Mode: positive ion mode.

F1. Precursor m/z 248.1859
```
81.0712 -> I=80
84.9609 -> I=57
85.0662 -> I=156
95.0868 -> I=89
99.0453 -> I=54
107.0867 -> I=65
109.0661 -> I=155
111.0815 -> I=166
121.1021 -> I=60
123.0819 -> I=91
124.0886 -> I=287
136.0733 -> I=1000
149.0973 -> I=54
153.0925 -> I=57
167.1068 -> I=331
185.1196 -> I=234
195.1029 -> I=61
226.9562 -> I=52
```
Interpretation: Tentative composition C12H26NO4+. (p = 0.56). Observed at 1.2 min.
Peak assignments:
  111.0815 C7H11O+
  121.1021 C9H13+
  167.1068 C10H15O2+ loss of C2H11NO2

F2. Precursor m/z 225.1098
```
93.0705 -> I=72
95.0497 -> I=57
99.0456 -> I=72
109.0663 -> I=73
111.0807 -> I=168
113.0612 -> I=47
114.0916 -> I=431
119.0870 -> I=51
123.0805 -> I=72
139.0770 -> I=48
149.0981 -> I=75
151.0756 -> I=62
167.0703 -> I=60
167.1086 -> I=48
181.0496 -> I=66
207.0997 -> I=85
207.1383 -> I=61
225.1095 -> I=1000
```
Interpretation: Tentative composition C10H18NaO4+. This scan alone may not settle the call. Observed at 1.2 min.

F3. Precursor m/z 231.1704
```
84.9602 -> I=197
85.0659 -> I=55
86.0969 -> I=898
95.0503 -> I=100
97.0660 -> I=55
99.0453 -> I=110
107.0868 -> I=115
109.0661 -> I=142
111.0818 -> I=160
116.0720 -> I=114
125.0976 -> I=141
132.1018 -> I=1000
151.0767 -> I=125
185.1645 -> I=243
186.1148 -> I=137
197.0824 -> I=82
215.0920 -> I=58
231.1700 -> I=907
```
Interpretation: C11H23N2O3+; most likely C11H22N2O3 as [M+H]+. No structure assigned. This scan alone may not settle the call. (p = 0.82). Observed at 1.2 min.
Peak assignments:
  85.0659 C5H9O+
  86.0969 C5H12N+
  132.1018 C6H14NO2+ loss of C5H9NO
  185.1645 C10H21N2O+ loss of CH2O2
  231.1700 precursor
Possible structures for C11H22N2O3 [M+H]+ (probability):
  2-(5-aminopentanoylamino)-4-methylpentanoic acid, CC(C)CC(NC(=O)CCCCN)C(=O)O, p=0.16
  Valylleucine, CC(C)CC(NC(=O)C(N)C(C)C)C(=O)O, p=0.08
  not listed, p=0.76

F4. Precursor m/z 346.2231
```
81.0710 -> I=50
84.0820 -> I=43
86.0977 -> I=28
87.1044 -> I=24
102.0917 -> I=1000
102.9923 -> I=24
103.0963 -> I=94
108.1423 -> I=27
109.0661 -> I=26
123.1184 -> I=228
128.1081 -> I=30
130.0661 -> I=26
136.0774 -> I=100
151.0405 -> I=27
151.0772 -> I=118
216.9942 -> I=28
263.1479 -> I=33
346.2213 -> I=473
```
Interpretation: C17H32NO6+; most likely C17H31NO6 as [M+H]+. No structure assigned. This scan alone may not settle the call. (p = 0.74). Observed at 1.2 min.
Peak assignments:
  81.0710 C6H9+
  102.0917 C5H12NO+
  346.2213 precursor
Possible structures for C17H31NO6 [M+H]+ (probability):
  CC1(C)CC(O)CC(C)(C)N1CCOCCOC(=O)CCC(=O)O (in silico), p=0.11
  not listed, p=0.89

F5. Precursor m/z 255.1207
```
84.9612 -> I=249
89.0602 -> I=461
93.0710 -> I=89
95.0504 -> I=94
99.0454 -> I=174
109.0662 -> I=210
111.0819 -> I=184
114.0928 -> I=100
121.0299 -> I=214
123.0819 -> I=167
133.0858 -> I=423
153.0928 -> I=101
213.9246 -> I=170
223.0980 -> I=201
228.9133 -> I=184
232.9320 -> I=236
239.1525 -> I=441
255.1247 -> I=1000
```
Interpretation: Small ions: 89.0602 C4H9O2+. Often a marker: 89.0602 (polyethylene glycol unit); isomers are possible. Formula: undetermined. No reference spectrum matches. Observed at 1.2 min.

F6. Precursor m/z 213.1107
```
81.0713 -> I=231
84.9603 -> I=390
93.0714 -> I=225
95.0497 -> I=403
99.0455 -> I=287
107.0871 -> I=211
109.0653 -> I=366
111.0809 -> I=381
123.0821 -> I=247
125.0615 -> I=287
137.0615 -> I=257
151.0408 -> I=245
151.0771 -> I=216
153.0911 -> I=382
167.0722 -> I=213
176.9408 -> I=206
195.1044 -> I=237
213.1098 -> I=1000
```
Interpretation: Tentative composition C9H18NaO4+. This spectrum alone may not be enough to confirm it. Observed at 1.2 min.

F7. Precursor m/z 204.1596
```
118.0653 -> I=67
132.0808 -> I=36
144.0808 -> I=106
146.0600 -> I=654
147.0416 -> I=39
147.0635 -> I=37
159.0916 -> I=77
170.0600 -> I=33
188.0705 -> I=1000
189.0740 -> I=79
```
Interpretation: Tentative composition C10H22NO3+. This scan alone may not settle the call. Some main peaks are unassigned, so the spectrum may be mixed. Observed at 1.2 min.

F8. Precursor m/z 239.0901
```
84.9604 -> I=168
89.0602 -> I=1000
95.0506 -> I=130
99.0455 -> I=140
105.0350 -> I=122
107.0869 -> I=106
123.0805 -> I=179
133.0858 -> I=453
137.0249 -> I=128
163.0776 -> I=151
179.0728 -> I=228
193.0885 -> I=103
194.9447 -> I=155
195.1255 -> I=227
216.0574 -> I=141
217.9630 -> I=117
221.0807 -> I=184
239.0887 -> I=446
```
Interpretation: Tentative composition C12H15O5+. This scan alone may not settle the call. Observed at 1.2 min.

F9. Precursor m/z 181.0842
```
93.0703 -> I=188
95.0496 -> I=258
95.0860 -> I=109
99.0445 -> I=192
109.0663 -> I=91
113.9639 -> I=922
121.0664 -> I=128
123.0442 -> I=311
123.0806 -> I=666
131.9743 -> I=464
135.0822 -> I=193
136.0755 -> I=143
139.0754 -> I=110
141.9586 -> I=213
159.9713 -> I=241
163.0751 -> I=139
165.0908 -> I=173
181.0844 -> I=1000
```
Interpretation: Tentative composition C8H14NaO3+. This spectrum alone may not be enough to confirm it. Observed at 1.3 min.

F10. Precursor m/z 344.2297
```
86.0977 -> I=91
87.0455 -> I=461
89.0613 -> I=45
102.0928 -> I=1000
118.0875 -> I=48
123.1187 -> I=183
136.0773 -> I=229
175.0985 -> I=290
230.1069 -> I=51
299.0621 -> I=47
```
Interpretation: Tentative composition C14H34NO8+. This scan alone may not settle the call. Some main peaks are unassigned, so the spectrum may be mixed. Observed at 1.3 min.

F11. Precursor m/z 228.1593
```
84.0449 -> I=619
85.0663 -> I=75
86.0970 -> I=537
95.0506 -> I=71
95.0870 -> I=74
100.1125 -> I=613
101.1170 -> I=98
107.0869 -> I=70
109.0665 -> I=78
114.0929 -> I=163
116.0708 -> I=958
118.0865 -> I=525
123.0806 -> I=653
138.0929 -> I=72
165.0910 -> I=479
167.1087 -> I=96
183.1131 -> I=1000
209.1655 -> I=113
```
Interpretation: C12H22NO3+; most likely C12H21NO3 as [M+H]+. No structure assigned. (p = 0.75). Observed at 1.3 min.
Peak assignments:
  84.0449 C4H6NO+
  86.0970 C5H12N+
  100.1125 C6H14N+
  116.0708 C5H10NO2+
  118.0865 C5H12NO2+
  123.0806 C8H11O+
  165.0910 C10H13O2+ loss of C2H9NO

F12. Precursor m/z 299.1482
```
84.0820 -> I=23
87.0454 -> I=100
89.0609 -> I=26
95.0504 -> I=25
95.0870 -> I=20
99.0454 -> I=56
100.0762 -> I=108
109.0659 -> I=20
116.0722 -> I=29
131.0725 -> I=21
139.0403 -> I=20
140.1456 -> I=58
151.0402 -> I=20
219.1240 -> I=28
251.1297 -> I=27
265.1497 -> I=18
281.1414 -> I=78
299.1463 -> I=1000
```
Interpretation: Small ions: 100.0762 C5H10NO+. Formula: undetermined. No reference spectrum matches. Observed at 1.3 min.

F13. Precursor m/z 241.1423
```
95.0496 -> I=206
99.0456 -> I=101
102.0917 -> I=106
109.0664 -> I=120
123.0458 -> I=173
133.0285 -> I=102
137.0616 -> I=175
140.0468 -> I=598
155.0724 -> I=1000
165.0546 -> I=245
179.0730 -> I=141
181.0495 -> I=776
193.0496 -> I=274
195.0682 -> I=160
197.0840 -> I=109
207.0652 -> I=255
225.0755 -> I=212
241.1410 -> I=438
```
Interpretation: Tentative composition C13H21O4+. This scan alone may not settle the call. Some main peaks are unassigned, so the spectrum may be mixed. Observed at 1.3 min.

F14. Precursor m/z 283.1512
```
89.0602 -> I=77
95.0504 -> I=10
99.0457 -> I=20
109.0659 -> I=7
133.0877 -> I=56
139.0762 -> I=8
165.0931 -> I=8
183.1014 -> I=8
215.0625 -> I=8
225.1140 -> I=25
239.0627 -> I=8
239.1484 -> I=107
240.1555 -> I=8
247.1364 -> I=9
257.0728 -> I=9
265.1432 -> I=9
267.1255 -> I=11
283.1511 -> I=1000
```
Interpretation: Tentative composition C13H24NaO5+. Observed at 1.4 min.

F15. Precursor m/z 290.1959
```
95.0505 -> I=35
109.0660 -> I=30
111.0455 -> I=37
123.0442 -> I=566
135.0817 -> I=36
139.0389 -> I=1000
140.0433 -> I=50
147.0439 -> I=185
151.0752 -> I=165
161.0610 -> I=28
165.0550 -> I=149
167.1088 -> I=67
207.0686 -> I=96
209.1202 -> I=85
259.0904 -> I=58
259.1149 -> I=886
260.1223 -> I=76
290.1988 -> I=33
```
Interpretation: Tentative composition C14H28NO5+. This spectrum alone may not be enough to confirm it. (p = 0.65). Observed at 1.4 min.
Peak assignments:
  123.0442 C7H7O2+
  139.0389 C7H7O3+
  147.0439 C9H7O2+
  151.0752 C9H11O2+
  290.1988 precursor

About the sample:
Listed for the study as a whole: Homo sapiens, environmental samples
Acquired on: Orbitrap (Q-Exactive)
Preparation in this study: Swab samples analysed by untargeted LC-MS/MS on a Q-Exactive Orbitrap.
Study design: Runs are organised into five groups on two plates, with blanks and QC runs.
Material: swab
Repository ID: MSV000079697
